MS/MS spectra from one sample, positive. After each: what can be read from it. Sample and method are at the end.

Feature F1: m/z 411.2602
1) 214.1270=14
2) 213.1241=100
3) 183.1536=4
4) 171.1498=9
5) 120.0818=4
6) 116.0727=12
[M+H]+ of C20H34N4O5; a weak lead is CC(C)C(N)C(=O)NC(C(=O)N1CCCC1C(=O)N1CCCC1C(=O)O)C(C)C or something close to it. Likely class: Polypeptides. Retention 100 s.
Structure candidates for C20H34N4O5 [M+H]+, most likely first: CC(C)C(N)C(=O)NC(C(=O)N1CCCC1C(=O)N1CCCC1C(=O)O)C(C)C, p=0.62 | something else, p=0.38
Assigned peaks: m/z 120.0818 C8H10N+ | m/z 171.1498 C9H19N2O+ | m/z 213.1241 C10H17N2O3+

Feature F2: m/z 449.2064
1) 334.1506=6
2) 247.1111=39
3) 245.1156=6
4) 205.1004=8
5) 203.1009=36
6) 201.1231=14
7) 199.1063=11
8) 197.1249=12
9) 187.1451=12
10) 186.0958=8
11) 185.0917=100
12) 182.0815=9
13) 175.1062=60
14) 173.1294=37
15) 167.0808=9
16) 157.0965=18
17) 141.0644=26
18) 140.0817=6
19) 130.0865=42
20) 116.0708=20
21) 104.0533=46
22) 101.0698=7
[M+H]+ of C18H32N4O7S; a weak lead is CSCCC(NC(=O)C(NC(=O)C(N)C(C)O)C(C)O)C(=O)N1CCCC1C(=O)O or something close to it. Retention 101 s.
Structure candidates for C18H32N4O7S [M+H]+, most likely first: CSCCC(NC(=O)C(NC(=O)C(N)C(C)O)C(C)O)C(=O)N1CCCC1C(=O)O, p=0.67 | something else, p=0.33
Assigned peaks: m/z 101.0698 C4H9N2O+ | m/z 104.0533 C4H10NS+ | m/z 116.0708 C5H10NO2+ | m/z 130.0865 C6H12NO2+ | m/z 140.0817 C6H10N3O+ | m/z 157.0965 C7H13N2O2+ | m/z 167.0808 C8H11N2O2+ | m/z 173.1294 C8H17N2O2+ | m/z 182.0815 C9H12NO3+ | m/z 185.0917 C8H13N2O3+ | m/z 187.1451 C9H19N2O2+ | m/z 197.1249 C5H17N4O4+ | m/z 199.1063 C9H15N2O3+ | m/z 201.1231 C9H17N2O3+ | m/z 247.1111 C10H19N2O3S+

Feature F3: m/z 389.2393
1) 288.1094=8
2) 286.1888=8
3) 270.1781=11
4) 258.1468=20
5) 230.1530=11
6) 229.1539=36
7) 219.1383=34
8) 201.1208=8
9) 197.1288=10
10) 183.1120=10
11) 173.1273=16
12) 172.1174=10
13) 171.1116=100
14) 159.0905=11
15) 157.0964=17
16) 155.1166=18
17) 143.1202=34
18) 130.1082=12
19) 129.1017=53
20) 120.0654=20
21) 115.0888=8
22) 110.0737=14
Tentative composition C17H33N4O6+. This ion alone may not settle the call. Retention 105 s.
Assigned peaks: m/z 120.0654 C4H10NO3+ | m/z 129.1017 C6H13N2O+ | m/z 157.0964 C7H13N2O2+ | m/z 159.0905 C10H11N2+ | m/z 171.1116 C8H15N2O2+ | m/z 173.1273 C8H17N2O2+ | m/z 183.1120 C9H15N2O2+ | m/z 197.1288 C10H17N2O2+ | m/z 219.1383 C14H19O2+ | m/z 229.1539 C11H21N2O3+ | m/z 230.1530 C15H20NO+

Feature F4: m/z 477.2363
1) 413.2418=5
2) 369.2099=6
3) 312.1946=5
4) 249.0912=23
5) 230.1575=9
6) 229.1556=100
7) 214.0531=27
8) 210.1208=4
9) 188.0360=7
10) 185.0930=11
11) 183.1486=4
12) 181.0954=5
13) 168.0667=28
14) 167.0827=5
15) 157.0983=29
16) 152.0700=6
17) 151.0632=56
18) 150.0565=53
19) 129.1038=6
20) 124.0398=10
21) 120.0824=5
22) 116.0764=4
Likely formula C20H36N4O7S ([M+H]+, ion C20H37N4O7S+). Retention 109 s.
Structure candidates for C20H36N4O7S [M+H]+, most likely first: CCC(C)C(NC(=O)C1CCCN1C(=O)C(CCS(C)=O)NC(=O)C(N)C(C)O)C(=O)O (in silico), p=0.08 | CC(C)CC(NC(=O)C1CCCN1C(=O)C(CCS(C)=O)NC(=O)C(N)C(C)O)C(=O)O (in silico), p=0.03 | something else, p=0.89
Assigned peaks: m/z 124.0398 C6H6NO2+ | m/z 150.0565 C8H8NO2+ | m/z 152.0700 C8H10NO2+ | m/z 157.0983 C7H13N2O2+ | m/z 167.0827 C8H11N2O2+ | m/z 168.0667 C8H10NO3+ | m/z 185.0930 C8H13N2O3+ | m/z 214.0531 C9H12NO3S+ | m/z 229.1556 C11H21N2O3+

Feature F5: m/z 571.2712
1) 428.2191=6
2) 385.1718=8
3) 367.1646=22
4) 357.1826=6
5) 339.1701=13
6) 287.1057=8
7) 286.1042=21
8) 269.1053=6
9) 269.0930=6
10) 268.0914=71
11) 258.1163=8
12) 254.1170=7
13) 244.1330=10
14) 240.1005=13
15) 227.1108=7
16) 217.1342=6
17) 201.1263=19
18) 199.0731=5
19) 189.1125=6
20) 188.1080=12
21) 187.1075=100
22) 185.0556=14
Likely formula C24H38N6O10 ([M+H]+, ion C24H39N6O10+). Retention 109 s.
Assigned peaks: m/z 187.1075 C8H15N2O3+ | m/z 217.1342 C13H17N2O+ | m/z 244.1330 C15H18NO2+ | m/z 254.1170 C16H16NO2+ | m/z 286.1042 C11H16N3O6+ | m/z 357.1826 C20H25N2O4+ | m/z 385.1718 C16H25N4O7+ | m/z 428.2191 C23H30N3O5+

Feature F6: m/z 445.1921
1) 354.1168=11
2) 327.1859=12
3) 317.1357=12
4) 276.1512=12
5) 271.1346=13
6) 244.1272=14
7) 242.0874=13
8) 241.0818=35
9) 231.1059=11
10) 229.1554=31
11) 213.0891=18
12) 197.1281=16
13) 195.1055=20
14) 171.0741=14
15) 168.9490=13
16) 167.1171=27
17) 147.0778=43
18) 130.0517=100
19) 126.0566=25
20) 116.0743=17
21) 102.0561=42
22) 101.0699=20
Small ions: 102.0561 C4H8NO2+, 101.0699 C4H9N2O+. Retention 109 s.

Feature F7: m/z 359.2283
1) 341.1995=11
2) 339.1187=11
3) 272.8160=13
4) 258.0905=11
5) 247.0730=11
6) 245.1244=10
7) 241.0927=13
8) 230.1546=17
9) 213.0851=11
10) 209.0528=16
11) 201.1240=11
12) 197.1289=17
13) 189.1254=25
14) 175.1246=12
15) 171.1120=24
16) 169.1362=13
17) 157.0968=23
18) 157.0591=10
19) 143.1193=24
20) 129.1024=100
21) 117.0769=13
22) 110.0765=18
Tentative composition C16H31N4O5+. Retention 111 s.
Assigned peaks: m/z 129.1024 C6H13N2O+ | m/z 143.1193 C7H15N2O+ | m/z 157.0968 C7H13N2O2+ | m/z 171.1120 C8H15N2O2+ | m/z 175.1246 C11H15N2+ | m/z 197.1289 C10H17N2O2+ | m/z 201.1240 C9H17N2O3+ | m/z 230.1546 C15H20NO+ | m/z 245.1244 C9H17N4O4+

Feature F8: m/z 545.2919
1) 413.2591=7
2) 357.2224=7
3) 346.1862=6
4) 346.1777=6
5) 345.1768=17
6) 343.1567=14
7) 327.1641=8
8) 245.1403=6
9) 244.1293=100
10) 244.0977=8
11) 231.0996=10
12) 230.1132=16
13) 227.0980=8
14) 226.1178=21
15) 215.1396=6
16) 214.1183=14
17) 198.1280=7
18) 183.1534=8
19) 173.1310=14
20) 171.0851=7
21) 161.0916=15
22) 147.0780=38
Tentative composition C23H41N6O9+. Retention 111 s.
Assigned peaks: m/z 161.0916 C6H13N2O3+ | m/z 198.1280 C14H16N+ | m/z 214.1183 C9H16N3O3+ | m/z 215.1396 C10H19N2O3+ | m/z 226.1178 C10H16N3O3+ | m/z 227.0980 C5H15N4O6+ | m/z 230.1132 C9H16N3O4+ | m/z 244.0977 C14H14NO3+ | m/z 244.1293 C10H18N3O4+ | m/z 345.1768 C14H25N4O6+ | m/z 346.1862 C16H28NO7+ | m/z 413.2591 C16H37N4O8+

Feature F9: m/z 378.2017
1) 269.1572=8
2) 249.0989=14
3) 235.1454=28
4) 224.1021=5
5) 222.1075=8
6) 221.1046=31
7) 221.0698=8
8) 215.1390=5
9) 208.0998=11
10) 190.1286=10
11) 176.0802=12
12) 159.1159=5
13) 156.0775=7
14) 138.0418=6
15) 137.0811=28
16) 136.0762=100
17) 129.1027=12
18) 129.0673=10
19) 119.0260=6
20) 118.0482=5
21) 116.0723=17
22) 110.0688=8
Likely formula C19H27N3O5 ([M+H]+, ion C19H28N3O5+). A better scan would help confirm this. Retention 113 s.
Structure candidates for C19H27N3O5 [M+H]+, most likely first: Tyr-Val-Pro, CC(C)C(NC(=O)C(N)Cc1ccc(O)cc1)C(=O)N1CCCC1C(=O)O, p=0.47 | Val-Tyr-Pro, CC(C)C(N)C(=O)NC(Cc1ccc(O)cc1)C(=O)N1CCCC1C(=O)O, p=0.10 | something else, p=0.43
Assigned peaks: m/z 129.0673 C5H9N2O2+ | m/z 129.1027 C6H13N2O+ | m/z 136.0762 C8H10NO+ | m/z 156.0775 C6H10N3O2+ | m/z 159.1159 C12H15+ | m/z 215.1390 C10H19N2O3+ | m/z 224.1021 C10H14N3O3+ | m/z 235.1454 C13H19N2O2+

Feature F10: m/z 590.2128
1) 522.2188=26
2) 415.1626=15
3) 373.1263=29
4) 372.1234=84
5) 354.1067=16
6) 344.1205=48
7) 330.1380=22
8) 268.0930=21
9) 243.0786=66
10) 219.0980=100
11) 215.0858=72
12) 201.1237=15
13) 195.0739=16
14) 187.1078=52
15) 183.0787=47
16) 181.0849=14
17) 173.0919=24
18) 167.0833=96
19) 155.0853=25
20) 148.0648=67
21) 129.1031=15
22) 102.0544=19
Likely formula C23H35N5O11S ([M+H]+, ion C23H36N5O11S+). A better scan would help confirm this. Retention 113 s.
Structure candidates for C23H35N5O11S [M+H]+, most likely first: CSCCC(NC(=O)C1CCC(=O)N1)C(=O)NC(CCC(=O)O)C(=O)NC(C)C(=O)NC(CCC(=O)O)C(=O)O (in silico), p=0.21 | something else, p=0.79
Assigned peaks: m/z 102.0544 C4H8NO2+ | m/z 129.1031 C6H13N2O+ | m/z 155.0853 C12H11+ | m/z 173.0919 C7H13N2O3+ | m/z 187.1078 C8H15N2O3+ | m/z 201.1237 C9H17N2O3+ | m/z 219.0980 C8H15N2O5+ | m/z 268.0930 C11H14N3O5+

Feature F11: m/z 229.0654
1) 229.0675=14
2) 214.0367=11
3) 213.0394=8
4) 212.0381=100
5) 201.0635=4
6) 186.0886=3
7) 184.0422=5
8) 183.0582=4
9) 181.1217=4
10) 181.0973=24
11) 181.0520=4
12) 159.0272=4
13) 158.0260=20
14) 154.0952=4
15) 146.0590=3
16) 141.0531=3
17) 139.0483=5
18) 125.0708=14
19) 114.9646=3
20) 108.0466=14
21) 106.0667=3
Likely formula C9H12N2O3S ([M+H]+, ion C9H13N2O3S+). A better scan would help confirm this. Retention 115 s.
Assigned peaks: m/z 108.0466 C3H10NOS+ | m/z 125.0708 C6H9N2O+ | m/z 158.0260 C6H8NO2S+ | m/z 181.0973 C9H13N2O2+ | m/z 183.0582 C8H11N2OS+ | m/z 184.0422 C8H10NO2S+ | m/z 212.0381 C9H10NO3S+

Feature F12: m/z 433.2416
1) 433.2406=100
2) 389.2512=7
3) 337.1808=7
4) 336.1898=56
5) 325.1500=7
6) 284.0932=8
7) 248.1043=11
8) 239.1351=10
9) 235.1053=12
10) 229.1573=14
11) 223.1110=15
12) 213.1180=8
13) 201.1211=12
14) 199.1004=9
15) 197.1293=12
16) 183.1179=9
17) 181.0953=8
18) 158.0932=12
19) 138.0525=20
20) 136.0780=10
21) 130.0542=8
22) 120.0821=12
Precursor loses CO2 to 389.2512. Small ions: 120.0821 C8H10N+. Retention 117 s.

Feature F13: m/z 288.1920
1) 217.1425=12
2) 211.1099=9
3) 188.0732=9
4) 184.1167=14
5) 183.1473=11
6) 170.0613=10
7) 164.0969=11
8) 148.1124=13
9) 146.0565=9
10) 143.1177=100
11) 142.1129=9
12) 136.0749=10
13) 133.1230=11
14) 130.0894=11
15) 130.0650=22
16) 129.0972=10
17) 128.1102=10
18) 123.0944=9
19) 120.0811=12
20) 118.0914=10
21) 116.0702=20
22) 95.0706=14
Likely formula C13H25N3O4 ([M+H]+, ion C13H26N3O4+). A better scan would help confirm this. Retention 119 s.
Structure candidates for C13H25N3O4 [M+H]+, most likely first: Val-Ala-Val, CC(NC(=O)C(N)C(C)C)C(=O)NC(C(=O)O)C(C)C, p=0.08 | Gly-Ile-Val, CCC(C)C(NC(=O)CN)C(=O)NC(C(=O)O)C(C)C, p=0.05 | Gly-Leu-Val, CC(C)CC(NC(=O)CN)C(=O)NC(C(=O)O)C(C)C, p=0.03 | something else, p=0.84
Assigned peaks: m/z 116.0702 C5H10NO2+ | m/z 120.0811 C8H10N+ | m/z 130.0650 C9H8N+ | m/z 133.1230 C7H17O2+ | m/z 136.0749 C8H10NO+ | m/z 143.1177 C7H15N2O+ | m/z 146.0565 C4H8N3O3+ | m/z 148.1124 C10H14N+ | m/z 217.1425 C11H21O4+

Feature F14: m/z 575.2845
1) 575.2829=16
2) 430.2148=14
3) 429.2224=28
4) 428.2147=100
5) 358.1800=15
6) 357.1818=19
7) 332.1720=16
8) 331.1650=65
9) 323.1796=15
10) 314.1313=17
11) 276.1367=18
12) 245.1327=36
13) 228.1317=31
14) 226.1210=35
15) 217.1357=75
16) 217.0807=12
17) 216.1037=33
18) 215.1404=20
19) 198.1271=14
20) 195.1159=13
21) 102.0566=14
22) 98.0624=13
[M+H]+ of C27H38N6O8; a weak lead is NC(=O)CCC(NC(=O)C1CCCN1C(=O)C1CCCN1C(=O)C(N)Cc1ccccc1)C(=O)NC(CO)C(=O)O or something close to it. A better scan would help confirm this. Retention 121 s.
Structure candidates for C27H38N6O8 [M+H]+, most likely first: NC(=O)CCC(NC(=O)C1CCCN1C(=O)C1CCCN1C(=O)C(N)Cc1ccccc1)C(=O)NC(CO)C(=O)O, p=0.65 | something else, p=0.35
Assigned peaks: m/z 195.1159 C15H15+ | m/z 198.1271 C14H16N+ | m/z 215.1404 C10H19N2O3+ | m/z 216.1037 C13H14NO2+ | m/z 228.1317 C5H18N5O5+ | m/z 245.1327 C19H17+ | m/z 331.1650 C18H23N2O4+ | m/z 357.1818 C20H25N2O4+ | m/z 358.1800 C24H24NO2+ | m/z 428.2147 C18H30N5O7+ | m/z 430.2148 C26H28N3O3+ | m/z 575.2829 C27H39N6O8+ (precursor)

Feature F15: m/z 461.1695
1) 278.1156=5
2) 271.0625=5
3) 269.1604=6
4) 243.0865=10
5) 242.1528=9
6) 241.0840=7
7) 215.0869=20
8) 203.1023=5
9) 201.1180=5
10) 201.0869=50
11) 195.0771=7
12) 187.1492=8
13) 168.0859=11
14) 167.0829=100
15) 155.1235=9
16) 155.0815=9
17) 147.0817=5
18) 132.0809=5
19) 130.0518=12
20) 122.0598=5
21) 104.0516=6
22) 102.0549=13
Tentative composition C18H29N4O8S+. Retention 122 s.
Assigned peaks: m/z 102.0549 C4H8NO2+ | m/z 104.0516 C4H10NS+ | m/z 122.0598 C7H8NO+ | m/z 132.0809 C9H10N+ | m/z 147.0817 C10H11O+ | m/z 155.0815 C7H11N2O2+ | m/z 167.0829 C8H11N2O2+ | m/z 187.1492 C14H19+ | m/z 195.0771 C9H11N2O3+ | m/z 201.0869 C8H13N2O4+ | m/z 201.1180 C8H17N4S+ | m/z 203.1023 C8H15N2O4+

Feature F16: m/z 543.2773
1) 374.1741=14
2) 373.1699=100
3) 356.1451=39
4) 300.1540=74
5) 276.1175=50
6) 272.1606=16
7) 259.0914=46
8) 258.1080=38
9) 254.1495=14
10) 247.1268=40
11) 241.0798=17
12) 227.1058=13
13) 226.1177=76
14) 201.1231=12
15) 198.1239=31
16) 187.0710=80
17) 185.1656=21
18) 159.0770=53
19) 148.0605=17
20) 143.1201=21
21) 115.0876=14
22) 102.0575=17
Likely formula C23H38N6O9 ([M+H]+, ion C23H39N6O9+). Retention 122 s.
Assigned peaks: m/z 115.0876 C5H11N2O+ | m/z 148.0605 C5H10NO4+ | m/z 159.0770 C6H11N2O3+ | m/z 185.1656 C10H21N2O+ | m/z 187.0710 C7H11N2O4+ | m/z 198.1239 C9H16N3O2+ | m/z 201.1231 C9H17N2O3+ | m/z 226.1177 C10H16N3O3+ | m/z 254.1495 C12H20N3O3+ | m/z 258.1080 C10H16N3O5+ | m/z 272.1606 C12H22N3O4+ | m/z 356.1451 C15H22N3O7+

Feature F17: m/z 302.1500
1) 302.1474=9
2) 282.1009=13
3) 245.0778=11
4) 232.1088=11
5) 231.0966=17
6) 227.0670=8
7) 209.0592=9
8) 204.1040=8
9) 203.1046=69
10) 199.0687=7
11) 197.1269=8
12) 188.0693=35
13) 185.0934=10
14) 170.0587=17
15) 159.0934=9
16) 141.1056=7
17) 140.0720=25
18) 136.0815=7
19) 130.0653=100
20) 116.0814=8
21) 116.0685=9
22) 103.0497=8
Tentative composition C16H20N3O3+. Retention 122 s.
Assigned peaks: m/z 103.0497 C3H7N2O2+ | m/z 116.0814 C4H10N3O+ | m/z 130.0653 C9H8N+ | m/z 140.0720 C7H10NO2+ | m/z 185.0934 C8H13N2O3+ | m/z 188.0693 C11H10NO2+ | m/z 209.0592 C14H9O2+ | m/z 232.1088 C12H14N3O2+ | m/z 302.1474 C16H20N3O3+ (precursor)

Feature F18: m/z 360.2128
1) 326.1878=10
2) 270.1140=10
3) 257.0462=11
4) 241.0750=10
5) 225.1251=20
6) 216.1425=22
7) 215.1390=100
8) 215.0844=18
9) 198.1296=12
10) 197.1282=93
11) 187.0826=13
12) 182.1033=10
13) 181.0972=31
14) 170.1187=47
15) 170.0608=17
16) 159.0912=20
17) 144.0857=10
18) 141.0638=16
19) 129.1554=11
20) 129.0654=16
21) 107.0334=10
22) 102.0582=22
Tentative composition C16H30N3O6+. Retention 122 s.
Assigned peaks: m/z 107.0334 C3H7O4+ | m/z 129.0654 C5H9N2O2+ | m/z 159.0912 C10H11N2+ | m/z 170.0608 C11H8NO+ | m/z 170.1187 C9H16NO2+ | m/z 181.0972 C9H13N2O2+ | m/z 197.1282 C10H17N2O2+ | m/z 215.1390 C10H19N2O3+ | m/z 225.1251 C11H17N2O3+

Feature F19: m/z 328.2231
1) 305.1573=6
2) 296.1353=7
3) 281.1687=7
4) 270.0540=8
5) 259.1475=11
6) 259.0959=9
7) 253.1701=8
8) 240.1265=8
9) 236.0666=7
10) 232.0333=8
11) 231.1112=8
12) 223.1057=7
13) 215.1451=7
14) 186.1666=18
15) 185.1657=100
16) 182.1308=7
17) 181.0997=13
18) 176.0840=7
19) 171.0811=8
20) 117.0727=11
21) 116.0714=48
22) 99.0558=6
Likely formula C16H29N3O4 ([M+H]+, ion C16H30N3O4+). Likely class: Carboxylic acids and derivatives. Retention 123 s.
Structure candidates for C16H29N3O4 [M+H]+, most likely first: Ile-Val-Pro, CCC(C)C(N)C(=O)NC(C(=O)N1CCCC1C(=O)O)C(C)C, p=0.20 | Leu-Val-Pro, CC(C)CC(N)C(=O)NC(C(=O)N1CCCC1C(=O)O)C(C)C, p=0.14 | Val-Leu-Pro, CC(C)CC(NC(=O)C(N)C(C)C)C(=O)N1CCCC1C(=O)O, p=0.12 | Val-Ile-Pro, CCC(C)C(NC(=O)C(N)C(C)C)C(=O)N1CCCC1C(=O)O, p=0.06 | something else, p=0.48
Assigned peaks: m/z 99.0558 C4H7N2O+ | m/z 116.0714 C5H10NO2+ | m/z 171.0811 C12H11O+ | m/z 185.1657 C10H21N2O+ | m/z 215.1451 C15H19O+

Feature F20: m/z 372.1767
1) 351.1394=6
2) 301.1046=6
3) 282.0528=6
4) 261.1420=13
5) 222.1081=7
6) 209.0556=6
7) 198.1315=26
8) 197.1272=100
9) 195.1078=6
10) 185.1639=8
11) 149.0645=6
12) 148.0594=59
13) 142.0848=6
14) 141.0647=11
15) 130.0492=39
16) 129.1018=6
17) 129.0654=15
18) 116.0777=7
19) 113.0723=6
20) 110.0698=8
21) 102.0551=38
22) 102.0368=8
Likely formula C16H25N3O7 ([M+H]+, ion C16H26N3O7+). Retention 131 s.
Structure candidates for C16H25N3O7 [M+H]+, most likely first: CC(C)CC(NC(=O)C1CCC(=O)N1)C(=O)NC(CCC(=O)O)C(=O)O (in silico), p=0.11 | CCC(C)C(NC(=O)C1CCC(=O)N1)C(=O)NC(CCC(=O)O)C(=O)O (in silico), p=0.03 | something else, p=0.86
Assigned peaks: m/z 102.0551 C4H8NO2+ | m/z 113.0723 C5H9N2O+ | m/z 129.0654 C5H9N2O2+ | m/z 129.1018 C6H13N2O+ | m/z 130.0492 C5H8NO3+ | m/z 141.0647 C6H9N2O2+ | m/z 148.0594 C5H10NO4+ | m/z 185.1639 C10H21N2O+ | m/z 197.1272 C10H17N2O2+ | m/z 209.0556 C9H9N2O4+ | m/z 222.1081 C7H16N3O5+ | m/z 301.1046 C12H17N2O7+

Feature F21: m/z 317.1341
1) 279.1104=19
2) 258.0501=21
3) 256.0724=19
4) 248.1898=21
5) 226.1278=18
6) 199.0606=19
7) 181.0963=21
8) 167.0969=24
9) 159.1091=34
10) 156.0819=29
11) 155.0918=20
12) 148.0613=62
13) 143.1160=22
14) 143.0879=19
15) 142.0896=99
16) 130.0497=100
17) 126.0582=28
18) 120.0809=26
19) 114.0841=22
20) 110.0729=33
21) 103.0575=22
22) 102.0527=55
Tentative composition C13H21N2O7+. Retention 134 s.

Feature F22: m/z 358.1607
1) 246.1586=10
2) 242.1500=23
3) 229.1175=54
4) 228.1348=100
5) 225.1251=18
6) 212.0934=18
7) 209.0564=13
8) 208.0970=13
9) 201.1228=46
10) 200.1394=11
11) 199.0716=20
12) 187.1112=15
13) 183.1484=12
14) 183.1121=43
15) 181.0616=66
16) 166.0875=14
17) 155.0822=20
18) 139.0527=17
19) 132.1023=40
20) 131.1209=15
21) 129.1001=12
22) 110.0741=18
Tentative composition C15H24N3O7+. Retention 147 s.
Assigned peaks: m/z 132.1023 C6H14NO2+ | m/z 155.0822 C7H11N2O2+ | m/z 166.0875 C9H12NO2+ | m/z 181.0616 C8H9N2O3+ | m/z 183.1121 C9H15N2O2+ | m/z 183.1484 C10H19N2O+ | m/z 187.1112 C13H15O+ | m/z 199.0716 C8H11N2O4+ | m/z 200.1394 C9H18N3O2+ | m/z 201.1228 C9H17N2O3+ | m/z 208.0970 C11H14NO3+ | m/z 209.0564 C9H9N2O4+ | m/z 212.0934 C10H14NO4+ | m/z 225.1251 C11H17N2O3+ | m/z 228.1348 C10H18N3O3+ | m/z 229.1175 C10H17N2O4+ | m/z 242.1500 C11H20N3O3+ | m/z 246.1586 C14H20N3O+

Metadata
Acquired on: maXis
This injection: run type: medium control; method: C18 reversed phase, ESI positive, maXis Q-TOF
Study: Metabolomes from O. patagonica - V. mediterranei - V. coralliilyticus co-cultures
